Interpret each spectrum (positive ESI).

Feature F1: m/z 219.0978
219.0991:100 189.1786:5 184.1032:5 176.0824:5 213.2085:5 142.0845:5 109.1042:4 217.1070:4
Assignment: Ion formula probably C11H16NaO3+. Another ion of the same compound would help confirm this. Observed at 208 s.

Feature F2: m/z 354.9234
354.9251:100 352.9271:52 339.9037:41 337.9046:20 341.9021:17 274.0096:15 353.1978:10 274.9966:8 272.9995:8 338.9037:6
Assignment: Reads as inorganic or metal-containing ion. Observed at 238 s.

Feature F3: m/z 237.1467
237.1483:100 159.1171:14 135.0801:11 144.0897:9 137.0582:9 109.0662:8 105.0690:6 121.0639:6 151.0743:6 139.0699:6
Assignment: Ion formula probably C14H21O3+. Observed at 240 s.
Peak assignments: 105.0690 C8H9+; 109.0662 C7H9O+; 121.0639 C8H9O+; 135.0801 C9H11O+; 137.0582 C8H9O2+; 151.0743 C9H11O2+ (loss of C5H10O); 159.1171 C12H15+ (loss of C2H6O3); 237.1483 C14H21O3+ (precursor)

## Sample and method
Source: Cyanobacteria
Instrument: maXis
Preparation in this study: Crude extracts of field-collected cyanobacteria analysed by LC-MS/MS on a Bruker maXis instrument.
Method: maXis LC-MS/MS
Material: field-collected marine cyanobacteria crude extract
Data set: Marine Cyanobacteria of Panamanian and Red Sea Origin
